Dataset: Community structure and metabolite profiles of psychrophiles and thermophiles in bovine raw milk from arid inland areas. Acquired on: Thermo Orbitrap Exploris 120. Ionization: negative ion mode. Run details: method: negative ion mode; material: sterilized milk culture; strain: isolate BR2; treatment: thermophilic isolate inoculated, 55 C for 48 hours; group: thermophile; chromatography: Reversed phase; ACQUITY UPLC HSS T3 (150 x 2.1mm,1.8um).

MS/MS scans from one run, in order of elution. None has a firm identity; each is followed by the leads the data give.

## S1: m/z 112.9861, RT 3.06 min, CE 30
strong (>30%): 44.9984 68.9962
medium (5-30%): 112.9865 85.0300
Ion formula C2F3O2-; adduct and structure open.

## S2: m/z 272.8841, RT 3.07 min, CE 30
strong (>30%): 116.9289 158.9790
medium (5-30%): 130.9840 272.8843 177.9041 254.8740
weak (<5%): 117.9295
Reads as inorganic or metal-containing ion. Estimated probability 0.80.

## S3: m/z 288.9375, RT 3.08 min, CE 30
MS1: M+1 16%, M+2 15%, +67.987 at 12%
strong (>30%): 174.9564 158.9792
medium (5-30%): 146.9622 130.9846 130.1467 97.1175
Reads as inorganic or metal-containing ion. Estimated probability 0.80.

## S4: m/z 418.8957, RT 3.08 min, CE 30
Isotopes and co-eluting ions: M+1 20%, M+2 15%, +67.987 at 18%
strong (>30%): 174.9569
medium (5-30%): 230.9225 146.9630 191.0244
Reads as inorganic or metal-containing ion. Estimated probability 0.65.

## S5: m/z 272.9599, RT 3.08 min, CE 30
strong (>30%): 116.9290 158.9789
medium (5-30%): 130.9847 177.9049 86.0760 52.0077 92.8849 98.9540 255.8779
Reads as inorganic or metal-containing ion. Estimated probability 0.80. The spectrum may be mixed.

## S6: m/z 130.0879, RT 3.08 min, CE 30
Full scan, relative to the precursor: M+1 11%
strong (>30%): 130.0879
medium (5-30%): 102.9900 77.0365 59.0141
C6H12NO2-; most likely C6H13NO2 as [M-H]-. No structure assigned.

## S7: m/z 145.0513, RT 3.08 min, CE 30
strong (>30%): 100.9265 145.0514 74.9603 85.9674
Tentative composition C6H9O4-. Some main peaks are unassigned, so the spectrum may be mixed. The spectrum may be mixed.

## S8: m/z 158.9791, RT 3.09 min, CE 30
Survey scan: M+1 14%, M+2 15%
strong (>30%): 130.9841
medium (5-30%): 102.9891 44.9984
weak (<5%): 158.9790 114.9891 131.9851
Likely magnesium adduct ion: MgC3H3O6-. Estimated probability 0.86.

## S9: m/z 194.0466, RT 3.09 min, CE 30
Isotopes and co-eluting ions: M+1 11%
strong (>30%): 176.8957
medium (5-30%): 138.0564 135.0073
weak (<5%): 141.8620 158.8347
Tentative composition C9H8NO4-. Some main peaks are unassigned, so the spectrum may be mixed.

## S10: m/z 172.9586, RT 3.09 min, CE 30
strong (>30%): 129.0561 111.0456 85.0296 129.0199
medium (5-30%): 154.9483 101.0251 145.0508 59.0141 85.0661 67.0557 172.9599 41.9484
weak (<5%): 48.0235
Not annotated. The spectrum may be mixed.

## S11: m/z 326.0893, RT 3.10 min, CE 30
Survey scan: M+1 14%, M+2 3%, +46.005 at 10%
strong (>30%): 164.0355 [C8H6NO3-]
medium (5-30%): 108.0454 [C6H6NO-] 108.9219 120.8614 77.9838 177.1764 231.8479
Tentatively HBOA + O-Hex, O=C1Nc2ccccc2OC1OC1OC(CO)C(O)C(O)C1O or a related isomer (C14H17NO8, [M-H]-). Estimated probability 0.57.
Chance of each structure for C14H17NO8 [M-H]-: HBOA + O-Hex, O=C1Nc2ccccc2OC1OC1OC(CO)C(O)C(O)C1O (0.57) | not listed (0.43)

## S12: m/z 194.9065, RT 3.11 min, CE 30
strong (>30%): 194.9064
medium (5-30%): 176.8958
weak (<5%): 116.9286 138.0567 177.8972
Reads as inorganic or metal-containing ion. Estimated probability 0.80.

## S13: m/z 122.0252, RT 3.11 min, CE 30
strong (>30%): 122.0250 [C6H4NO2- precursor]
medium (5-30%): 94.0306 [C5H4NO-] 86.9669
C6H4NO2-; most likely C6H5NO2 as [M-H]-. No structure assigned. A better scan would help confirm this. Estimated probability 0.85.
Chance of each structure for C6H5NO2 [M-H]-: 5-iminocyclohex-3-ene-1,2-dione, N=C1C=CC(=O)C(=O)C1 (0.14) | 5-hydroxypyridine-2-carbaldehyde, O=Cc1ccc(O)cn1 (0.04) | not listed (0.82)

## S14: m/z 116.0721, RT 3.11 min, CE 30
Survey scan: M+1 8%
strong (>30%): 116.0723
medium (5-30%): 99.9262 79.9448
Ion formula C5H10NO2-; adduct and structure open. A better scan would help confirm this.

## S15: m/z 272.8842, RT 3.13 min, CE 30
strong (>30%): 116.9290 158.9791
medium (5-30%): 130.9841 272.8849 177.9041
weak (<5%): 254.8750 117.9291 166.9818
Reads as inorganic or metal-containing ion. Estimated probability 0.80. The spectrum may be mixed.
